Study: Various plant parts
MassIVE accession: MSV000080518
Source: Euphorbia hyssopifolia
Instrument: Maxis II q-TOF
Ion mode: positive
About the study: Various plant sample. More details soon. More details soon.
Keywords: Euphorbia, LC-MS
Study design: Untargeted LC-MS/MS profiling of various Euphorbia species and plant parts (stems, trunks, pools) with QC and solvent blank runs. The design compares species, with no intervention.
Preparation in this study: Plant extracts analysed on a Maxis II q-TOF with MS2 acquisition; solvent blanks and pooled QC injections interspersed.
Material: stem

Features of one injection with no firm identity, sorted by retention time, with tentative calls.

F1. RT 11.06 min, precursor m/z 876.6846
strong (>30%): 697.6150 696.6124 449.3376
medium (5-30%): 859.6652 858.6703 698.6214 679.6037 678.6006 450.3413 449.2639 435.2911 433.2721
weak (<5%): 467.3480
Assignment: Precursor loses H2O to 858.6703, C6H12O6 to 696.6124.

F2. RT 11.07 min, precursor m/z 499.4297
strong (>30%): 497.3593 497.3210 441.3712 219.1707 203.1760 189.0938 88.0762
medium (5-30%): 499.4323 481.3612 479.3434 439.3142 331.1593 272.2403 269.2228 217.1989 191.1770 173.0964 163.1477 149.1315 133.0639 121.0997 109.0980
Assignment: Low-mass fragments fit 163.1477 C12H19+, 88.0762 C4H10NO+.

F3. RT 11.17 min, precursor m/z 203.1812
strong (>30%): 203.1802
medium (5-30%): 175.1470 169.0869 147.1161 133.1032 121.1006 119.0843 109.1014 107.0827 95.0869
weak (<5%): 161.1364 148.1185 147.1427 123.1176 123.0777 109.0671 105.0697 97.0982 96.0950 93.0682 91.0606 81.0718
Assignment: Ion formula C15H23+; adduct and structure open. This scan alone may not settle the call.

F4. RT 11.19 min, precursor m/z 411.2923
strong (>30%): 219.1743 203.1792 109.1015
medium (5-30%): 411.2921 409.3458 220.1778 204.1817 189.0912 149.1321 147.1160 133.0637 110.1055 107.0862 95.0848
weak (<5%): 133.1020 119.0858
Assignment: Best ion formula, uncertain: C27H39O3+.
Annotated peaks: m/z 411.2921 precursor; m/z 219.1743 C15H23O+; m/z 203.1792 C15H23+; m/z 189.0912 C12H13O2+; m/z 133.1020 C10H13+; m/z 119.0858 C9H11+; m/z 109.1015 C8H13+; m/z 107.0862 C8H11+; m/z 95.0848 C7H11+

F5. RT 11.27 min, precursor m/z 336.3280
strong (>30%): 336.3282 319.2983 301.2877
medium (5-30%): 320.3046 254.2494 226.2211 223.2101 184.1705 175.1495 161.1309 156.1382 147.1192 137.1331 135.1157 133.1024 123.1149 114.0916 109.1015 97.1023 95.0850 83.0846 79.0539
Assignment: Ion formula C22H42NO+; adduct and structure open.

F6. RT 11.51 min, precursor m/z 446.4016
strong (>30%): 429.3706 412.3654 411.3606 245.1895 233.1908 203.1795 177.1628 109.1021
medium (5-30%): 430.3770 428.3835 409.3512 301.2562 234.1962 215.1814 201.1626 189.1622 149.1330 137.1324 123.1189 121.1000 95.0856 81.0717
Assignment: Best ion formula, uncertain: C29H52NO2+. This scan alone may not settle the call.

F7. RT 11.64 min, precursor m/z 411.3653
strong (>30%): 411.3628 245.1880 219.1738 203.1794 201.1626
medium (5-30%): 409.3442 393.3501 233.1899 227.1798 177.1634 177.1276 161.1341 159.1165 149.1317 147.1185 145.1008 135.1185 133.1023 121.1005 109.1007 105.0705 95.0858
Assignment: Ion C29H47O+, likely [M+H]+ of C29H46O; structure open.
Annotated peaks: m/z 411.3628 precursor; m/z 393.3501 C29H45+ loss of H2O; m/z 233.1899 C16H25O+; m/z 227.1798 C17H23+; m/z 219.1738 C15H23O+; m/z 203.1794 C15H23+; m/z 177.1634 C13H21+; m/z 177.1276 C12H17O+; m/z 159.1165 C12H15+; m/z 145.1008 C11H13+; m/z 133.1023 C10H13+; m/z 109.1007 C8H13+; m/z 105.0705 C8H9+; m/z 95.0858 C7H11+

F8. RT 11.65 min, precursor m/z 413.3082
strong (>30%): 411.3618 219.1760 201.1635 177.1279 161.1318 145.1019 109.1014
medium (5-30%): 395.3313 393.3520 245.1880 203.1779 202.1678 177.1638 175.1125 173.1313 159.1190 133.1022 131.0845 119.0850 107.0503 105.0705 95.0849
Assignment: Best ion formula, uncertain: C27H41O3+. Possibly formed in the source.
Annotated peaks: m/z 201.1635 C15H21+; m/z 177.1638 C13H21+; m/z 177.1279 C12H17O+; m/z 175.1125 C12H15O+; m/z 161.1318 C12H17+; m/z 145.1019 C11H13+; m/z 133.1022 C10H13+; m/z 119.0850 C9H11+; m/z 109.1014 C8H13+; m/z 105.0705 C8H9+; m/z 95.0849 C7H11+

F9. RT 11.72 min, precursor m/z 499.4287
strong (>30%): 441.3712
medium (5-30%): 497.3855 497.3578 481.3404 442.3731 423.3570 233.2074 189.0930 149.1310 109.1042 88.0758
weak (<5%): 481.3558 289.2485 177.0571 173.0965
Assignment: Low-mass fragments fit 88.0758 C4H10NO+. Tentative formulas, best first: C32H55N2O2+ (score 0.15, explains 33%).

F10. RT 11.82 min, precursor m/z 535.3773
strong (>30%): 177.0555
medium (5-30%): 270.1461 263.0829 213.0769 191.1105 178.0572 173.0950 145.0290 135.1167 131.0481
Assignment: Best ion formula, uncertain: C30H51N2O6+. This scan alone may not settle the call.
Annotated peaks: m/z 213.0769 C10H13O5+; m/z 177.0555 C10H9O3+; m/z 145.0290 C9H5O2+; m/z 135.1167 C10H15+

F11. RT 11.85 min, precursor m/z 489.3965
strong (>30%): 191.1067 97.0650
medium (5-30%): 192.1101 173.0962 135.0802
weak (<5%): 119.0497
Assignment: Best ion formula, uncertain: C31H53O4+.
Annotated peaks: m/z 191.1067 C12H15O2+; m/z 173.0962 C12H13O+; m/z 135.0802 C9H11O+; m/z 119.0497 C8H7O+; m/z 97.0650 C6H9O+

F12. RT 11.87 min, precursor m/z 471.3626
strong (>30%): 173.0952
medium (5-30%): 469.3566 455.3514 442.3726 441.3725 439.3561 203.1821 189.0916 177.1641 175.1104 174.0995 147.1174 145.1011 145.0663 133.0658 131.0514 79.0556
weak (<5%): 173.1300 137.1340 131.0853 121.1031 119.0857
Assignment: Low-mass fragments fit 145.1011 C11H13+.

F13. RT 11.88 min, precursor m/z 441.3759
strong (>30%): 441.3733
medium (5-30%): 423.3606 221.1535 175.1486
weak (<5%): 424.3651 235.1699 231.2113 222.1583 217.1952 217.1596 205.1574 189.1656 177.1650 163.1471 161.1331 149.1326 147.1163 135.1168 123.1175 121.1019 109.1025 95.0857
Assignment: Ion C30H49O2+, likely [M+H]+ of C30H48O2; structure open.
Annotated peaks: m/z 441.3733 precursor; m/z 423.3606 C30H47O+ loss of H2O; m/z 235.1699 C15H23O2+; m/z 231.2113 C17H27+; m/z 221.1535 C14H21O2+; m/z 217.1952 C16H25+; m/z 217.1596 C15H21O+; m/z 177.1650 C13H21+; m/z 175.1486 C13H19+; m/z 161.1331 C12H17+; m/z 135.1168 C10H15+; m/z 123.1175 C9H15+; m/z 95.0857 C7H11+

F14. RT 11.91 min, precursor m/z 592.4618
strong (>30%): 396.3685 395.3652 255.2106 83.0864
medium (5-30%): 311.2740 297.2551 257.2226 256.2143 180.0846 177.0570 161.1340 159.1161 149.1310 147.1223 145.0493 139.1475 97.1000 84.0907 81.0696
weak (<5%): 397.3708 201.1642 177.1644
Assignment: Low-mass fragments fit 139.1475 C10H19+, 81.0696 C6H9+.

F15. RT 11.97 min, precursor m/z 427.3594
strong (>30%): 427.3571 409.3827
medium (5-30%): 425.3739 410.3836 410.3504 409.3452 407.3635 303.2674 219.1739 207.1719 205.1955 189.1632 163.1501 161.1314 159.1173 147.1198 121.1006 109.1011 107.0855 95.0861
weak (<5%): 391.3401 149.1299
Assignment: Ion formula C29H47O2+; adduct and structure open.

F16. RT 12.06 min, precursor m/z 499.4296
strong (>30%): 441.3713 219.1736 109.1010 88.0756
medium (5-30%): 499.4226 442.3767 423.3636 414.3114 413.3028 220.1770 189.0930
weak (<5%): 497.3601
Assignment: Tentative formulas, best first: C32H55N2O2+ (score 0.56, explains 52%). Top candidate: [M+H]+ of C32H54N2O2. Assuming C32H55N2O2+: assigned ions: 441.3713 C30H49O2+, 423.3636 C30H47O+, 219.1736 C15H23O+, 109.1010 C8H13+, 88.0756 C4H10NO+.

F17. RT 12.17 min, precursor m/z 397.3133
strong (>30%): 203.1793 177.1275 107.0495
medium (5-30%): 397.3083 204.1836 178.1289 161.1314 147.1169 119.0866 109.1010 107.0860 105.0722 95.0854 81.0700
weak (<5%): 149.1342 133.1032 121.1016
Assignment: Best ion formula, uncertain: C27H41O2+. Possibly formed in the source.
Annotated peaks: m/z 397.3083 precursor; m/z 203.1793 C15H23+; m/z 177.1275 C12H17O+; m/z 119.0866 C9H11+; m/z 109.1010 C8H13+; m/z 107.0860 C8H11+; m/z 107.0495 C7H7O+; m/z 95.0854 C7H11+; m/z 81.0700 C6H9+

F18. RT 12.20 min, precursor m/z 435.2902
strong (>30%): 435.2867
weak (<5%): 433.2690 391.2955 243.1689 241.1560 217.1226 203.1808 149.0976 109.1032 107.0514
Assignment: Best ion formula, uncertain: C27H40NaO3+.

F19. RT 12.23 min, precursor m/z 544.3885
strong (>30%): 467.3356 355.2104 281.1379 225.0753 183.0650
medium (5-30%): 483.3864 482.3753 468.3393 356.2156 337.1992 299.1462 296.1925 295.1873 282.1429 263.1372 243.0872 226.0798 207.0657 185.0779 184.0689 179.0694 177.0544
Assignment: Best ion formula, uncertain: C29H54NO8+.
Annotated peaks: m/z 467.3356 C27H47O6+ loss of C2H7NO2; m/z 355.2104 C19H31O6+; m/z 281.1379 C15H21O5+; m/z 243.0872 C11H15O6+; m/z 225.0753 C11H13O5+; m/z 207.0657 C11H11O4+; m/z 183.0650 C9H11O4+; m/z 177.0544 C10H9O3+

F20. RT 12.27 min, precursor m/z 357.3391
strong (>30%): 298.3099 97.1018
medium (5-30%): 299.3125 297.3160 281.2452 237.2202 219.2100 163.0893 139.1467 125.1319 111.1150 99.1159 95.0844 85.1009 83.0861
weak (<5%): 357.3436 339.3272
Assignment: Ion C22H45O3+, likely [M+H]+ of C22H44O3; structure open. Much of the strong signal is not assigned to this ion.

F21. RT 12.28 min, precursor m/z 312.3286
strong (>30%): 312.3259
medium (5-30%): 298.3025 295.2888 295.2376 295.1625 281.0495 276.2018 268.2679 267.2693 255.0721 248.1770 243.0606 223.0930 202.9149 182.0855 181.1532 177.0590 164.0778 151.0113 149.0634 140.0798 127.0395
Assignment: Best ion formula, uncertain: C20H42NO+.

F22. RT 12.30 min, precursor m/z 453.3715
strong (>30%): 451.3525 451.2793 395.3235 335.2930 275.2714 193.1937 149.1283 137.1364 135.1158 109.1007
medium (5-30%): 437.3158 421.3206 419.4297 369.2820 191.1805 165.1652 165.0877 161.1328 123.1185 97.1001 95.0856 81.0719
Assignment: Low-mass fragments fit 161.1328 C12H17+, 109.1007 C8H13+, 95.0856 C7H11+.
